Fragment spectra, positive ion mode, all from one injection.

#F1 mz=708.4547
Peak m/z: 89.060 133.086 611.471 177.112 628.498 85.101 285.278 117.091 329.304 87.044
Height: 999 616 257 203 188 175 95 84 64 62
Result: Ion C32H70NO13S+, likely [M+NH4]+ of C32H66O13S; structure open. Class: Organic sulfuric acids and derivatives. Eluted at 370 s.
Peak formulas, by exact mass: 611.471: C32H67O10+ loss of H3NO3S; 329.304: C20H41O3+; 285.278: C18H37O2+; 177.112: C8H17O4+; 133.086: C6H13O3+; 117.091: C6H13O2+; 89.060: C4H9O2+; 87.044: C4H7O2+; 85.101: C6H13+
Possible structures for C32H66O13S [M+NH4]+ (probability): CCCCCCCCCCCCCCOCCOCCOCCOCCOCCOCCOCCOCCOCCOS(=O)(=O)O, p=0.50; not listed, p=0.50

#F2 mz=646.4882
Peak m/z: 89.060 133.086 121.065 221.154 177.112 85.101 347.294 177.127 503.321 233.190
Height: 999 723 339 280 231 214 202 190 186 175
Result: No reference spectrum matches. Tentative formulas, best first: C35H68NO9+ (score 0.79, explains 100%). The first would be C35H64O9 as [M+NH4]+. Assuming C35H68NO9+: fragment formulas: 503.321 C26H47O9+, 347.294 C23H39O2+, 233.190 C16H25O+, 221.154 C14H21O2+, 177.127 C12H17O+, 121.065 C8H9O+, 85.101 C6H13+. Eluted at 395 s.

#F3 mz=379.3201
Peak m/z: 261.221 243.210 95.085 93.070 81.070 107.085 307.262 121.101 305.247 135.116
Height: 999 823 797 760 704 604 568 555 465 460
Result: Ion C24H43O3+, likely [M+H]+ of C24H42O3; structure open. Class: Fatty Acyls. Eluted at 397 s.
Peak formulas, by exact mass: 307.262: C20H35O2+ loss of C4H8O; 305.247: C20H33O2+ loss of C4H10O; 261.221: C18H29O+ loss of C6H14O2; 135.116: C10H15+; 121.101: C9H13+; 107.085: C8H11+; 95.085: C7H11+; 93.070: C7H9+; 81.070: C6H9+
Possible structures for C24H42O3 [M+H]+ (probability): 1-butoxyethyl (9Z,12Z,15Z)-octadeca-9,12,15-trienoate, CCC=CCC=CCC=CCCCCCCCC(=O)OC(C)OCCCC, p=0.09; CCCCCC=CCC=CCC=CCCCCC(=O)OCCOCCCC (in silico), p=0.04; not listed, p=0.87

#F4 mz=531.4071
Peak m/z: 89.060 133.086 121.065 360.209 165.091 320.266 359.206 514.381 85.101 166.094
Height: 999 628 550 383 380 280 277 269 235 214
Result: Ion C29H56NO7+, likely [M+NH4]+ of C29H52O7; structure open. The selected precursor is its M+1 isotope peak. Eluted at 365 s.

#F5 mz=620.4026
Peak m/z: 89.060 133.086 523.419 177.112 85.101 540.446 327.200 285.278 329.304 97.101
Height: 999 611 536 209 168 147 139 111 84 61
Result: Likely CCCCCCCCCCCCCCOCCOCCOCCOCCOCCOCCOCCOS(=O)(=O)O or a close isomer (C28H58O11S, [M+NH4]+). Eluted at 368 s.
Peak formulas, by exact mass: 523.419: C28H59O8+ loss of H3NO3S; 329.304: C20H41O3+; 327.200: C14H31O8+; 285.278: C18H37O2+; 177.112: C8H17O4+; 133.086: C6H13O3+; 97.101: C7H13+; 89.060: C4H9O2+; 85.101: C6H13+
Possible structures for C28H58O11S [M+NH4]+ (probability): CCCCCCCCCCCCCCOCCOCCOCCOCCOCCOCCOCCOS(=O)(=O)O, p=0.72; not listed, p=0.28

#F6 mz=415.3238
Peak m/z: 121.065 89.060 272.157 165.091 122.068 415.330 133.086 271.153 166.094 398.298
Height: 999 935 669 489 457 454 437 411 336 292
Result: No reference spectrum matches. Formula: undetermined. Losses from the precursor: NH3 to 398.298. Small ions: 133.086 C6H13O3+, 89.060 C4H9O2+. Eluted at 352 s.

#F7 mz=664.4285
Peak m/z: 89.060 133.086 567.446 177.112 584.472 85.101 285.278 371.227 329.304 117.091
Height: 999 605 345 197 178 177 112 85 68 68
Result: [M+NH4]+ of C30H62O12S; a weak lead is CCCCCCCCCCCCCCOCCOCCOCCOCCOCCOCCOCCOCCOS(=O)(=O)O or something close to it. Class: Organic sulfuric acids and derivatives. Eluted at 370 s.
Peak formulas, by exact mass: 567.446: C30H63O9+ loss of H3NO3S; 371.227: C16H35O9+; 329.304: C20H41O3+; 285.278: C18H37O2+; 177.112: C8H17O4+; 133.086: C6H13O3+; 117.091: C6H13O2+; 89.060: C4H9O2+; 85.101: C6H13+
Possible structures for C30H62O12S [M+NH4]+ (probability): CCCCCCCCCCCCCCOCCOCCOCCOCCOCCOCCOCCOCCOS(=O)(=O)O, p=0.70; not listed, p=0.30

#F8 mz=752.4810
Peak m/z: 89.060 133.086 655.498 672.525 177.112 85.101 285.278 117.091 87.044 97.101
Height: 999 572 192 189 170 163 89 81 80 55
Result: [M+NH4]+ of C34H70O14S; a weak lead is CCCCCCCCCCCCCCOCCOCCOCCOCCOCCOCCOCCOCCOCCOCCOS(=O)(=O)O or something close to it. Eluted at 371 s.
Peak formulas, by exact mass: 655.498: C34H71O11+ loss of H3NO3S; 285.278: C18H37O2+; 177.112: C8H17O4+; 133.086: C6H13O3+; 117.091: C6H13O2+; 97.101: C7H13+; 89.060: C4H9O2+; 87.044: C4H7O2+; 85.101: C6H13+
Possible structures for C34H70O14S [M+NH4]+ (probability): CCCCCCCCCCCCCCOCCOCCOCCOCCOCCOCCOCCOCCOCCOCCOS(=O)(=O)O, p=0.57; not listed, p=0.43

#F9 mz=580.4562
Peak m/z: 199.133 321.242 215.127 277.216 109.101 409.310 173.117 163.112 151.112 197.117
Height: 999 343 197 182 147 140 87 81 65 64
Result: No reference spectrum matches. Formula: undetermined. Small ions: 173.117 C9H17O3+, 163.112 C11H15O+, 151.112 C10H15O+, 109.101 C8H13+. Eluted at 413 s.

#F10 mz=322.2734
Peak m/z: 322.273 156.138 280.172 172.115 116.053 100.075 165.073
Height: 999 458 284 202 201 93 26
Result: The ion is C20H36NO2+. Eluted at 403 s.

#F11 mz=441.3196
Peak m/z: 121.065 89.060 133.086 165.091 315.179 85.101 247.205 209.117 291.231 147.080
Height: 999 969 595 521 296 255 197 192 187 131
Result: [M+H]+ of C25H44O6; a weak lead is CCCCCCCCCc1ccc(OCCOCCOCCOCCOCCO)cc1 or something close to it. Class: Benzene and substituted derivatives. Eluted at 339 s.
Peak formulas, by exact mass: 315.179: C16H27O6+ loss of C9H18; 291.231: C19H31O2+ loss of C6H14O4; 247.205: C17H27O+ loss of C8H18O5; 209.117: C12H17O3+; 165.091: C10H13O2+; 147.080: C10H11O+; 121.065: C8H9O+; 85.101: C6H13+
Possible structures for C25H44O6 [M+H]+ (probability): CCCCCCC(C)(C)c1ccc(OCCOCCOCCOCCOCCO)cc1, p=0.23; CCCCCCCCCc1ccc(OCCOCCOCCOCCOCCO)cc1, p=0.22; not listed, p=0.55

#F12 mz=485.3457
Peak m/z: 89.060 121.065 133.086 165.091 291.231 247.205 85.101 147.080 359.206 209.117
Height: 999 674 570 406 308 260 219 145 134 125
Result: [M+H]+ of C27H48O7; a weak lead is CCCCCCCCCc1ccc(OCCOCCOCCOCCOCCOCCO)cc1 or something close to it. Class: Benzene and substituted derivatives. Eluted at 338 s.
Peak formulas, by exact mass: 359.206: C18H31O7+ loss of C9H18; 291.231: C19H31O2+ loss of C8H18O5; 247.205: C17H27O+; 209.117: C12H17O3+; 165.091: C10H13O2+; 147.080: C10H11O+; 121.065: C8H9O+; 85.101: C6H13+
Possible structures for C27H48O7 [M+H]+ (probability): CCCCCCCCCc1ccc(OCCOCCOCCOCCOCCOCCO)cc1, p=0.12; CCCCCCC(C)(C)c1ccc(OCCOCCOCCOCCOCCOCCO)cc1, p=0.12; not listed, p=0.76

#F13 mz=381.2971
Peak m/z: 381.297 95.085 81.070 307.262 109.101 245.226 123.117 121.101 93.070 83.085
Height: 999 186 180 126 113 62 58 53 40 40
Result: Best ion formula, uncertain: C21H42NaO4+. Eluted at 412 s.
Peak formulas, by exact mass: 381.297: C21H42NaO4+ (precursor); 307.262: C20H35O2+ loss of CH7NaO2; 245.226: C18H29+ loss of C3H13NaO4; 123.117: C9H15+; 121.101: C9H13+; 109.101: C8H13+; 95.085: C7H11+; 93.070: C7H9+; 83.085: C6H11+; 81.070: C6H9+

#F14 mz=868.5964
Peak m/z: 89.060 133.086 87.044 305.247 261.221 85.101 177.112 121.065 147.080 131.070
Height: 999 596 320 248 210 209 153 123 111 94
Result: Best ion formula, uncertain: C44H86NO15+. Eluted at 346 s.
Peak formulas, by exact mass: 305.247: C20H33O2+; 261.221: C18H29O+; 177.112: C8H17O4+; 147.080: C10H11O+; 133.086: C6H13O3+; 131.070: C6H11O3+; 121.065: C8H9O+; 89.060: C4H9O2+; 87.044: C4H7O2+; 85.101: C6H13+
Possible structures for C44H82O15 [M+NH4]+ (probability): CCCCCCCCCCc1ccc(OCCOCCOCCOCCOCCOCCOCCOCCOCCOCCOCCOCCOCCOCCO)cc1 (in silico), p=0.22; not listed, p=0.78

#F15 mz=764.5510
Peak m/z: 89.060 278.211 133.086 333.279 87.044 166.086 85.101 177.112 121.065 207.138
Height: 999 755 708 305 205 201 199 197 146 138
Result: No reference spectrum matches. Formula: undetermined. Small ions: 133.086 C6H13O3+, 121.065 C8H9O+, 89.060 C4H9O2+, 87.044 C4H7O2+, 85.101 C6H13+. Eluted at 377 s.

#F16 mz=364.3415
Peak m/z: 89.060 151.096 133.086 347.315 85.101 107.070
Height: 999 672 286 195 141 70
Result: [M+NH4]+ of C20H42O4; a weak lead is 2-[2-(2-tetradecoxyethoxy)ethoxy]ethanol, CCCCCCCCCCCCCCOCCOCCOCCO or something close to it. Class: Organooxygen compounds. Eluted at 357 s.
Peak formulas, by exact mass: 347.315: C20H43O4+ loss of NH3; 151.096: C6H15O4+; 107.070: C4H11O3+; 85.101: C6H13+
Possible structures for C20H42O4 [M+NH4]+ (probability): 2-[2-(2-tetradecoxyethoxy)ethoxy]ethanol, CCCCCCCCCCCCCCOCCOCCOCCO, p=0.61; not listed, p=0.39

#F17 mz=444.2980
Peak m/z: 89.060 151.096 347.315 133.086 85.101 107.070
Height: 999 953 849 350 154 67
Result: Likely 2-[2-(2-tetradecoxyethoxy)ethoxy]ethyl hydrogen sulfate, CCCCCCCCCCCCCCOCCOCCOCCOS(=O)(=O)O or a close isomer (C20H42O7S, [M+NH4]+). Class: Organic sulfuric acids and derivatives. Eluted at 357 s.
Peak formulas, by exact mass: 347.315: C20H43O4+ loss of H3NO3S; 151.096: C6H15O4+; 133.086: C6H13O3+; 107.070: C4H11O3+; 89.060: C4H9O2+; 85.101: C6H13+
Possible structures for C20H42O7S [M+NH4]+ (probability): 2-[2-(2-tetradecoxyethoxy)ethoxy]ethyl hydrogen sulfate, CCCCCCCCCCCCCCOCCOCCOCCOS(=O)(=O)O, p=0.72; not listed, p=0.28

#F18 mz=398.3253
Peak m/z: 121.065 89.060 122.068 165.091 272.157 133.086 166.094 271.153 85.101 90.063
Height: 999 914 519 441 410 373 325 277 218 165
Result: Best ion formula, uncertain: C23H44NO4+. A better scan would help confirm this. Eluted at 343 s.
Peak formulas, by exact mass: 165.091: C10H13O2+; 121.065: C8H9O+; 85.101: C6H13+

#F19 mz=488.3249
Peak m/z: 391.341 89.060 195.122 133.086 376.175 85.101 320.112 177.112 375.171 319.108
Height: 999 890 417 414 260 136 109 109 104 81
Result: Likely CCCCCCCCCCCCCCOCCOCCOCCOCCOS(=O)(=O)O or a close isomer (C22H46O8S, [M+NH4]+). Class: Organic sulfuric acids and derivatives. Eluted at 361 s.
Peak formulas, by exact mass: 391.341: C22H47O5+ loss of H3NO3S; 195.122: C8H19O5+; 177.112: C8H17O4+; 133.086: C6H13O3+; 89.060: C4H9O2+; 85.101: C6H13+
Possible structures for C22H46O8S [M+NH4]+ (probability): CCCCCCCCCCCCCCOCCOCCOCCOCCOS(=O)(=O)O, p=0.73; not listed, p=0.27

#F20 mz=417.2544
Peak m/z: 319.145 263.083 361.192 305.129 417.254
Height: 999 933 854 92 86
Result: Ion C25H38O3P+, likely [M+H]+ of C25H37O3P; structure open. Class: Benzene and substituted derivatives. A better scan would help confirm this. Eluted at 407 s.
Peak formulas, by exact mass: 417.254: C25H38O3P+ (precursor); 361.192: C21H30O3P+ loss of C4H8; 319.145: C18H24O3P+ loss of C7H14; 305.129: C17H22O3P+ loss of C8H16; 263.083: C14H16O3P+ loss of C11H22
Possible structures for C25H37O3P [M+H]+ (probability): CC(C)(C)c1ccc(OP(C)(=O)Oc2ccc(C(C)(C)C)cc2C(C)(C)C)cc1 (in silico), p=0.06; Cc1ccc(OP(O)Oc2ccc(C(C)(C)C)cc2C(C)(C)C)c(C(C)(C)C)c1, p=0.04; Cc1cc(C(C)(C)C)ccc1OP(O)Oc1ccc(C(C)(C)C)cc1C(C)(C)C, p=0.03; not listed, p=0.87

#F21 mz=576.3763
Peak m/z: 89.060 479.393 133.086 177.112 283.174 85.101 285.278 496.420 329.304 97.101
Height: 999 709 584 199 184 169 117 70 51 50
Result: [M+NH4]+ of C26H54O10S; a weak lead is CCCCCCCCCCCCCCOCCOCCOCCOCCOCCOCCOS(=O)(=O)O or something close to it. Class: Organic sulfuric acids and derivatives. Eluted at 368 s.
Peak formulas, by exact mass: 479.393: C26H55O7+ loss of H3NO3S; 329.304: C20H41O3+; 285.278: C18H37O2+; 283.174: C12H27O7+; 177.112: C8H17O4+; 133.086: C6H13O3+; 97.101: C7H13+; 89.060: C4H9O2+; 85.101: C6H13+
Possible structures for C26H54O10S [M+NH4]+ (probability): CCCCCCCCCCCCCCOCCOCCOCCOCCOCCOCCOS(=O)(=O)O, p=0.54; not listed, p=0.46

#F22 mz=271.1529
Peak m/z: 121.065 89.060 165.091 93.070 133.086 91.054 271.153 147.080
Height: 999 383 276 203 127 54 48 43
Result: [M+H]+ of C14H22O5, probably 2-[2-[2-(2-phenoxyethoxy)ethoxy]ethoxy]ethanol, OCCOCCOCCOCCOc1ccccc1. Class: Phenol ethers. Eluted at 340 s.
Peak formulas, by exact mass: 271.153: C14H23O5+ (precursor); 165.091: C10H13O2+ from *CCOCCOc1ccccc1; 147.080: C10H11O+ loss of C4H12O4; 133.086: C6H13O3+ from *CCOCCOCCO; 121.065: C8H9O+ from *CCOc1ccccc1; 93.070: C7H9+ loss of C7H14O5; 91.054: C7H7+ loss of C7H16O5; 89.060: C4H9O2+ from *CCOCCO
Possible structures for C14H22O5 [M+H]+ (probability): 2-[2-[2-(2-phenoxyethoxy)ethoxy]ethoxy]ethanol, OCCOCCOCCOCCOc1ccccc1, p=0.77; not listed, p=0.23

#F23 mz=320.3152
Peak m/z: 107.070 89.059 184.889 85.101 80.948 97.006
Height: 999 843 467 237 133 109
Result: Best ion formula, uncertain: C18H42NO3+. Eluted at 391 s.
Peak formulas, by exact mass: 107.070: C4H11O3+; 85.101: C6H13+
Possible structures for C18H38O3 [M+NH4]+ (probability): 2-(2-tetradecoxyethoxy)ethanol, CCCCCCCCCCCCCCOCCOCCO, p=0.51; not listed, p=0.49

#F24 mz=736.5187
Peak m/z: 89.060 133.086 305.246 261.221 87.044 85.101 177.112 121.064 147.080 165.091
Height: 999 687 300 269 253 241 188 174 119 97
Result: Ion C38H74NO12+, likely [M+NH4]+ of C38H70O12; structure open. Class: Phenol ethers. Eluted at 344 s.
Peak formulas, by exact mass: 305.246: C20H33O2+; 261.221: C18H29O+; 177.112: C8H17O4+; 165.091: C10H13O2+; 147.080: C10H11O+; 133.086: C6H13O3+; 121.064: C8H9O+; 89.060: C4H9O2+; 87.044: C4H7O2+; 85.101: C6H13+
Possible structures for C38H70O12 [M+NH4]+ (probability): CCCCCCCCCCc1ccc(OCCOCCOCCOCCOCCOCCOCCOCCOCCOCCOCCO)cc1 (in silico), p=0.12; not listed, p=0.88

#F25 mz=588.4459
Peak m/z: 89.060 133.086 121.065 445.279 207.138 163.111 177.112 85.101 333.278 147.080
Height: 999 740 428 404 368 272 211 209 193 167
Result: [M+NH4]+ of C32H58O8; a weak lead is CCCCCCCCCCCCc1ccc(OCCOCCOCCOCCOCCOCCOCCO)cc1 or something close to it. Eluted at 382 s.
Peak formulas, by exact mass: 445.279: C23H41O8+ loss of C9H21N; 207.138: C13H19O2+; 163.111: C11H15O+; 147.080: C10H11O+; 121.065: C8H9O+; 85.101: C6H13+
Possible structures for C32H58O8 [M+NH4]+ (probability): CCCCCCCCCCCCc1ccc(OCCOCCOCCOCCOCCOCCOCCO)cc1, p=0.18; not listed, p=0.82

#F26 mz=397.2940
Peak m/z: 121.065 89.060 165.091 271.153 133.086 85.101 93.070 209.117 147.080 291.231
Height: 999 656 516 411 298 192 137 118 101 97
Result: [M+H]+ of C23H40O5; a weak lead is nonoxynol 4, CCCCCCCCCc1ccc(OCCOCCOCCOCCO)cc1 or something close to it. Eluted at 342 s.
Peak formulas, by exact mass: 291.231: C19H31O2+ loss of C4H10O3; 271.153: C14H23O5+ loss of C9H18; 209.117: C12H17O3+ loss of C11H24O2; 165.091: C10H13O2+; 147.080: C10H11O+; 121.065: C8H9O+; 93.070: C7H9+; 85.101: C6H13+
Possible structures for C23H40O5 [M+H]+ (probability): CCCCCCC(C)(C)c1ccc(OCCOCCOCCOCCO)cc1, p=0.25; nonoxynol 4, CCCCCCCCCc1ccc(OCCOCCOCCOCCO)cc1, p=0.19; not listed, p=0.56

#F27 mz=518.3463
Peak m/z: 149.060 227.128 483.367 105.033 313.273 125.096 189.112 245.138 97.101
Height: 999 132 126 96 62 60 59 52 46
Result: Best ion formula, uncertain: C30H48NO6+. Eluted at 409 s.
Peak formulas, by exact mass: 313.273: C19H37O3+; 245.138: C12H21O5+; 227.128: C12H19O4+; 189.112: C9H17O4+; 149.060: C9H9O2+; 125.096: C8H13O+; 105.033: C7H5O+; 97.101: C7H13+

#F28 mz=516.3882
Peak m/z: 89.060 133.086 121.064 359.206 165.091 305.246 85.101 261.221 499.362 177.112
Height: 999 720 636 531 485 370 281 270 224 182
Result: [M+NH4]+ of C28H50O7; a weak lead is CCCCCCCCCCc1ccc(OCCOCCOCCOCCOCCOCCO)cc1 or something close to it. Class: Benzene and substituted derivatives. Eluted at 348 s.
Peak formulas, by exact mass: 499.362: C28H51O7+ loss of NH3; 359.206: C18H31O7+ loss of C10H23N; 261.221: C18H29O+; 165.091: C10H13O2+; 121.064: C8H9O+; 85.101: C6H13+
Possible structures for C28H50O7 [M+NH4]+ (probability): CCCCCCCCCCc1ccc(OCCOCCOCCOCCOCCOCCO)cc1, p=0.30; CCCCCCCC(C)(C)c1ccc(OCCOCCOCCOCCOCCOCCO)cc1 (in silico), p=0.03; not listed, p=0.67

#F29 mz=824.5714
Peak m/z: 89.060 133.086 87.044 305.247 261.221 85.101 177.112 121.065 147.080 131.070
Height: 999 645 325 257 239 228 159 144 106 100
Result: Ion C42H82NO14+, likely [M+NH4]+ of C42H78O14; structure open. Eluted at 342 s.
Peak formulas, by exact mass: 305.247: C20H33O2+; 261.221: C18H29O+; 177.112: C8H17O4+; 147.080: C10H11O+; 133.086: C6H13O3+; 131.070: C6H11O3+; 121.065: C8H9O+; 89.060: C4H9O2+; 87.044: C4H7O2+; 85.101: C6H13+
Possible structures for C42H78O14 [M+NH4]+ (probability): CCCCCCCCCCc1ccc(OCCOCCOCCOCCOCCOCCOCCOCCOCCOCCOCCOCCOCCO)cc1 (in silico), p=0.13; not listed, p=0.87

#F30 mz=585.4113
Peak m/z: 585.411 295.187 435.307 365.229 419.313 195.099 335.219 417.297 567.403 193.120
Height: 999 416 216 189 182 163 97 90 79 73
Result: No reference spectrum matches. Tentative formulas, best first: C34H58NaO6+ (score 0.12, explains 96%). Losses from the precursor: H2O to 567.403. Eluted at 413 s.

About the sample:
Species: Homo sapiens
Acquired on: Q Exactive
Material: tooth powder
Method: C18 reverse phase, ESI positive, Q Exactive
Clinical group: no disease reported
Extract: methanol-water (1:1)
Study: phase2 1000 teeth
Repository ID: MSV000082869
